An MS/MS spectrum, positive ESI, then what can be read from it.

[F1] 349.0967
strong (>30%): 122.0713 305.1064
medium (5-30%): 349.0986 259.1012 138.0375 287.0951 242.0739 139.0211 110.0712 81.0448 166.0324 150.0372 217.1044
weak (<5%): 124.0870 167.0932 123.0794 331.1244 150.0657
Ion formula probably C15H17N4O4S+. (p = 0.63). tR 2.0 min.
Assigned peaks: 349.0986 C15H17N4O4S+ (precursor) | 305.1064 C14H17N4O2S+ (CO2 lost) | 259.1012 C13H15N4S+ (C2H2O4 lost) | 242.0739 C13H12N3S+ | 166.0324 C8H8NOS+ | 150.0372 C8H8NS+ | 139.0211 C7H7OS+ | 138.0375 C7H8NS+ | 122.0713 C6H8N3+ | 110.0712 C5H8N3+ | 81.0448 C4H5N2+
Structure candidates for C15H16N4O4S [M+H]+, most likely first: CC(=O)Nc1nc(C)ncc1CN(C=O)C(C)=C1C=COC(=O)S1 (in silico), p=0.10 | something else, p=0.90

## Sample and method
Source: Pseudo-nitzschia delicatissima
Mass spectrometer: Q-Exactive
Study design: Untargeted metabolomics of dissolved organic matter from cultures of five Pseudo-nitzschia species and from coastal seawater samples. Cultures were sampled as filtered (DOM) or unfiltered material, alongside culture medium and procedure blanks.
Material: culture dissolved organic matter
Extract: filtered (DOM)
Study: Pseudonitzschia Metabolomes
